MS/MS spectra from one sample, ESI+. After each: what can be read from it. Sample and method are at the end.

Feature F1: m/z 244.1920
    (226.1819 | 999) = C13H24NO2+ loss of H2O
    (227.1854 | 150)
    (226.2275 | 121)
    (180.1738 | 116) = C12H22N+ loss of CH2O2 + H2O
    (107.0853 | 111) = C8H11+
    (198.2298 | 85)
    (185.0453 | 75)
    (95.0189 | 71)
    (203.0350 | 70)
    (125.1308 | 67) = C9H17+
    (181.1555 | 67)
    (221.0441 | 62)
    (209.1500 | 56)
    (187.1504 | 49)
    (207.0740 | 42)
    (208.1679 | 41) = C13H22NO+ loss of 2 H2O
    (156.9980 | 37)
Assignment: C13H26NO3+; most likely C13H25NO3 as [M+H]+. No structure assigned. This scan alone may not settle the call. Eluted at 245 s.

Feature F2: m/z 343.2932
    (240.2326 | 999) = C15H30NO+
    (343.2912 | 241)
    (241.2388 | 213)
    (309.1398 | 80)
    (97.1026 | 66) = C7H13+
    (207.1049 | 65)
    (327.2785 | 62)
    (327.1791 | 60)
    (315.1890 | 58)
    (110.1056 | 56)
    (326.0590 | 55)
    (316.0970 | 52)
    (325.2594 | 50)
    (327.2325 | 50)
    (300.8526 | 49)
    (333.7953 | 49)
    (163.0562 | 47)
    (341.2430 | 47)
    (283.2077 | 44)
    (109.1031 | 41) = C8H13+
    (301.1564 | 40)
    (324.2468 | 38)
Assignment: Tentative composition C19H39N2O3+. Eluted at 279 s.

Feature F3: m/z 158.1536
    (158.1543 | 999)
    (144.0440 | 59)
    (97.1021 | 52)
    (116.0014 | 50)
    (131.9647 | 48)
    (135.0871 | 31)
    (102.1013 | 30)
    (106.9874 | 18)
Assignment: Ion formula C9H20NO+; adduct and structure open. This scan alone may not settle the call. Eluted at 224 s.

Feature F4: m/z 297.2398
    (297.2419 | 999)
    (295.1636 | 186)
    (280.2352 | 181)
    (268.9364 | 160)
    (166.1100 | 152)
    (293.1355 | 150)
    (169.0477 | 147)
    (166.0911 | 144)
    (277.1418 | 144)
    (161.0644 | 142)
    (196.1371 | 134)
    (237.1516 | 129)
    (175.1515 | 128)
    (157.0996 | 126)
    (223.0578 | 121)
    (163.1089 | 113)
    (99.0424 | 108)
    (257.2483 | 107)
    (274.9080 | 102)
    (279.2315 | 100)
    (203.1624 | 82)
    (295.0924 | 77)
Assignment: Tentative composition C18H33O3+. This scan alone may not settle the call. Much of the strong signal is not assigned to this ion. Eluted at 267 s.

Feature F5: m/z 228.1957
    (228.1946 | 999) = precursor
    (175.1485 | 633) = C13H19+ loss of 2 H2O + NH3
    (193.1575 | 593) = C13H21O+ loss of H2O + NH3
    (212.1736 | 426)
    (109.1027 | 300) = C8H13+
    (209.9393 | 228)
    (209.1148 | 210)
    (113.0605 | 176) = C6H9O2+
    (211.1524 | 155)
    (119.0816 | 149)
    (171.0385 | 147)
    (93.0709 | 138) = C7H9+
    (201.0424 | 126)
    (189.0057 | 117)
    (137.0980 | 97)
    (225.1281 | 72)
    (169.9187 | 68)
    (219.9285 | 63)
    (209.1454 | 54)
Assignment: Tentative composition C13H26NO2+. Eluted at 263 s.

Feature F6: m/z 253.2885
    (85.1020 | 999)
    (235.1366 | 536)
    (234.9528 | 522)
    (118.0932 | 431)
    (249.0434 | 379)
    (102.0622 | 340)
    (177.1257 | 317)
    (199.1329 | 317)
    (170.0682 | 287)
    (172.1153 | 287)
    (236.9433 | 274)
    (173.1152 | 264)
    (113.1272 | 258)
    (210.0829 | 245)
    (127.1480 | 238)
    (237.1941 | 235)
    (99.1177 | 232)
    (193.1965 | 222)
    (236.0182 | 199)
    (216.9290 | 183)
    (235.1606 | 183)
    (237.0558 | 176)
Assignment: Tentative composition C18H37+. Much of the strong signal is not assigned to this ion. Eluted at 274 s.

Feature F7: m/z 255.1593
    (195.1395 | 999) = C12H19O2+ loss of H5NaO2
    (255.1596 | 699) = precursor
    (191.1445 | 153)
    (193.1536 | 91)
    (127.1231 | 71)
    (113.1320 | 67) = C8H17+
    (237.1503 | 64)
    (97.1030 | 57) = C7H13+
    (239.1617 | 49)
    (173.1547 | 47) = C10H21O2+ loss of C2H3NaO2
    (167.1461 | 46)
    (98.0672 | 45)
    (151.1149 | 45)
    (193.0842 | 45)
    (136.0879 | 44)
    (194.8797 | 44)
    (153.0884 | 43) = C7H14NaO2+
    (236.1863 | 41)
    (159.9654 | 41)
    (239.1300 | 40)
    (239.2444 | 40)
    (237.2213 | 39)
Assignment: Tentative composition C12H24NaO4+. This scan alone may not settle the call. Eluted at 260 s.

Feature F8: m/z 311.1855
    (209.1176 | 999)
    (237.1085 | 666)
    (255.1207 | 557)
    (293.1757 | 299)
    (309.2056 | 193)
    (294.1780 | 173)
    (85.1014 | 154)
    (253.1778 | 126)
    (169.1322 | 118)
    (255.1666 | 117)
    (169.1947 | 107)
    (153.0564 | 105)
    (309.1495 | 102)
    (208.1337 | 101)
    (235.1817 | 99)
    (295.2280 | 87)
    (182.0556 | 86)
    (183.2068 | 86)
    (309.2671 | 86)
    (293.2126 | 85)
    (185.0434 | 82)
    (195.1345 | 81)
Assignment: Precursor loses H2O to 293.1757, C4H8 to 255.1207. Low-mass fragments fit 169.1947 C12H25+, 85.1014 C6H13+. No confident formula. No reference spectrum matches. Eluted at 290 s.

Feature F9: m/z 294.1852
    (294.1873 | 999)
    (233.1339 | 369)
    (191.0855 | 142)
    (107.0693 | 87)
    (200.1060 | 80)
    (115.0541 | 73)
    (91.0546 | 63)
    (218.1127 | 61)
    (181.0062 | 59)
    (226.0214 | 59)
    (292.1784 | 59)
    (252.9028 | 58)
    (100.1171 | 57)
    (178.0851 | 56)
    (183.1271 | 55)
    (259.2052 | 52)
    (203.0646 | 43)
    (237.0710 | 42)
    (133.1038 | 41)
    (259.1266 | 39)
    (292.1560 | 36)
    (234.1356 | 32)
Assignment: Tentatively Amitriptylinoxide, C[N+](C)([O-])CCC=C1c2ccccc2CCc2ccccc21 (C20H23NO, [M+H]+). Eluted at 249 s.

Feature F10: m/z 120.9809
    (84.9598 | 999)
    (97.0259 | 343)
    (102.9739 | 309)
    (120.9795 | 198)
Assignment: Likely calcium adduct ion: CaCH5O4+. This scan alone may not settle the call. Eluted at 254 s.

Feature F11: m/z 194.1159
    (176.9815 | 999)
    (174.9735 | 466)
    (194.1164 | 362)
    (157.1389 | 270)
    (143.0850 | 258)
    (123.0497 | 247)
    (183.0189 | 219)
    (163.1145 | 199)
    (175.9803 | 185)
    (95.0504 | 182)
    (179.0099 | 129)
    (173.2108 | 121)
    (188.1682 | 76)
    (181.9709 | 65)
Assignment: Tentative composition C11H16NO2+. This scan alone may not settle the call. Much of the strong signal is not assigned to this ion. Eluted at 223 s.

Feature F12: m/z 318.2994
    (318.2978 | 999) = precursor
    (256.2637 | 508) = C16H34NO+ loss of C2H6O2
    (301.2589 | 78)
    (85.1033 | 71)
    (243.1156 | 64)
    (107.0675 | 61)
    (97.0987 | 54)
    (221.9351 | 54)
    (295.0830 | 51)
    (202.1306 | 44)
    (257.2618 | 43)
    (303.2935 | 41)
    (218.9708 | 40)
    (111.1161 | 40) = C8H15+
    (299.1604 | 37)
    (280.1932 | 37)
    (216.9472 | 35)
    (288.2220 | 27)
    (301.2000 | 25)
Assignment: Tentative composition C18H40NO3+. Eluted at 283 s.

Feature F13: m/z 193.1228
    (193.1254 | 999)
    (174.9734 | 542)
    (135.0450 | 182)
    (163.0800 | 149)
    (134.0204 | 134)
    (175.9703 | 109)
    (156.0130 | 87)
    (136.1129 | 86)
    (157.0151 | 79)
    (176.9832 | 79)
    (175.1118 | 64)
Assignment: Precursor loses H2O to 175.1118. Low-mass fragments fit 136.1129 C9H14N+. No confident formula. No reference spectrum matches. Eluted at 276 s.

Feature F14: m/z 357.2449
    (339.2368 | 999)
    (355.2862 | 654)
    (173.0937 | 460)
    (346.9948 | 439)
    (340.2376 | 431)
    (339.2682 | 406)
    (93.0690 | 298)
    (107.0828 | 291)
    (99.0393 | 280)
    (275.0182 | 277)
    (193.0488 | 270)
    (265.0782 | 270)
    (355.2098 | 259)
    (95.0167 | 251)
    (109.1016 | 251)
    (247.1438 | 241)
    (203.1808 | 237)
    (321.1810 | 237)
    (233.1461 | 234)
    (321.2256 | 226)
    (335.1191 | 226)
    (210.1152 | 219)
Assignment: Precursor loses H2O to 339.2368, 2 H2O to 321.2256. No confident formula. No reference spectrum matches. Eluted at 269 s.

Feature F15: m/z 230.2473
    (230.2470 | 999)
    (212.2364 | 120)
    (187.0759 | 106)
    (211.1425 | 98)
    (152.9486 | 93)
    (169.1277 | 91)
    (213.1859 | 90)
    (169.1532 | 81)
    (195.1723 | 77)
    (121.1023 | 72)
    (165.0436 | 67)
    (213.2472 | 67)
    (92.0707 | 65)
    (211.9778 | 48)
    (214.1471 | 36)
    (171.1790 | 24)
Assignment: Precursor loses H2O to 212.2364. No confident formula. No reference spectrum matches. Eluted at 283 s.

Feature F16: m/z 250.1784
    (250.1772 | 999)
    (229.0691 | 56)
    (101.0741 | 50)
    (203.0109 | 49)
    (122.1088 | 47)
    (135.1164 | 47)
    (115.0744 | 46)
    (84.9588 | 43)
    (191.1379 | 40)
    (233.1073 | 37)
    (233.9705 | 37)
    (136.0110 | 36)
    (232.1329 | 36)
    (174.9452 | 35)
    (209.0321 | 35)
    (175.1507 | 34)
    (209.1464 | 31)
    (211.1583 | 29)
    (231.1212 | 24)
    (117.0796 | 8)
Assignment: Tentative composition C13H25NNaO2+. Another ion of the same compound would help confirm this. Eluted at 263 s.

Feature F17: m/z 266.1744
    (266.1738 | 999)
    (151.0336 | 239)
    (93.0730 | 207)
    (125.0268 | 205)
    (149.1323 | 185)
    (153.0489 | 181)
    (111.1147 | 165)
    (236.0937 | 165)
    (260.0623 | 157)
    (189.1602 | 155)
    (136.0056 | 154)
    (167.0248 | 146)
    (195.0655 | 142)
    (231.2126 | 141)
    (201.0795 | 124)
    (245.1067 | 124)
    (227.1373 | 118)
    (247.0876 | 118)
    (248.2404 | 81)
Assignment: Tentative composition C13H25NNaO3+. Another ion of the same compound would help confirm this. Much of the strong signal is not assigned to this ion. Eluted at 244 s.

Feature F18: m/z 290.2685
    (290.2693 | 999) = precursor
    (242.2485 | 149) = C15H32NO+ loss of CH4O2
    (243.2482 | 21)
    (122.0798 | 11) = C4H12NO3+
    (275.2553 | 9)
    (272.2627 | 6)
    (107.0699 | 6)
    (123.1159 | 6)
    (177.1380 | 5)
    (124.0344 | 5)
Assignment: C16H36NO3+; most likely C16H35NO3 as [M+H]+. No structure assigned. Class: Organonitrogen compounds. Eluted at 284 s.
Ranked candidates for C16H35NO3 [M+H]+: N,N-bis(2-hydroxyethyl)dodecan-1-amine oxide, CCCCCCCCCCCC[N+]([O-])(CCO)CCO (0.46); other (0.54)

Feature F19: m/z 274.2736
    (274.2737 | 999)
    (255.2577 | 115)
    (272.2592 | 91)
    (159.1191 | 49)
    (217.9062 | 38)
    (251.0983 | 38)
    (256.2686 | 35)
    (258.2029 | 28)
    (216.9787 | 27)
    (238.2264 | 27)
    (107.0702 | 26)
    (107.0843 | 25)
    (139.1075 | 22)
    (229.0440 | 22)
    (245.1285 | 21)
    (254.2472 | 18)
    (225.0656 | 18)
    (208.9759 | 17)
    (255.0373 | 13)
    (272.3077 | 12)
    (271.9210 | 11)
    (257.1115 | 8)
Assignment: Tentative composition C16H36NO2+. This scan alone may not settle the call. Eluted at 286 s.

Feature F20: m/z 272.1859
    (255.1588 | 999) = C14H23O4+ loss of NH3
    (195.1364 | 448) = C12H19O2+ loss of C2H7NO2
    (256.1690 | 123)
    (237.2151 | 90)
    (77.0028 | 89)
    (196.1666 | 89)
    (111.1189 | 80)
    (95.0866 | 79) = C7H11+
    (109.1034 | 79)
    (107.0824 | 77)
    (139.1303 | 77)
    (235.1628 | 77)
    (224.1148 | 76)
    (151.1445 | 73)
    (226.0766 | 73)
    (149.1355 | 65)
    (143.1109 | 64)
    (197.1142 | 64)
    (209.1550 | 63) = C13H21O2+ loss of CH5NO2
    (217.1155 | 58)
    (181.0880 | 57)
    (106.0836 | 55)
Assignment: Tentative composition C14H26NO4+. Eluted at 262 s.

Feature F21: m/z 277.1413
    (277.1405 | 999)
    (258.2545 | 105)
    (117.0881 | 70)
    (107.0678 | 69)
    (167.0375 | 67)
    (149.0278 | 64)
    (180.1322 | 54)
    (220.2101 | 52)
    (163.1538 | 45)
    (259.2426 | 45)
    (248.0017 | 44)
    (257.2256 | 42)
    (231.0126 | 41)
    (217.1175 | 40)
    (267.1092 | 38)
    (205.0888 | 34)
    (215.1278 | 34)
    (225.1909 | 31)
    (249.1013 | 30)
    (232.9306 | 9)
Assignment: Ion formula C14H22NaO4+; adduct and structure open. Another ion of the same compound would help confirm this. Eluted at 256 s.

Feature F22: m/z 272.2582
    (272.2594 | 999) = precursor
    (254.2486 | 671) = C16H32NO+ loss of H2O
    (255.2484 | 162)
    (237.1808 | 51)
    (177.1393 | 37)
    (225.2141 | 37)
    (123.1161 | 35) = C9H15+
    (100.0745 | 33) = C5H10NO+
    (256.8684 | 33)
    (270.2269 | 31)
    (242.2169 | 30)
    (254.3045 | 30)
    (224.2380 | 29) = C15H30N+ loss of CH4O2
    (233.0932 | 29)
    (255.1960 | 28)
    (142.1717 | 26)
    (235.9543 | 25)
    (218.0036 | 25)
    (220.1775 | 23)
    (136.0101 | 22)
    (147.0847 | 22)
    (179.1427 | 22)
Assignment: C16H34NO2+; most likely C16H33NO2 as [M+H]+. No structure assigned. Eluted at 287 s.

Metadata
Acquired on: maXis
Method: C18 reverse phase, ESI positive, maXis
Run type: blank
Title: Shiseido skin samples
Tags: skin, beauty products
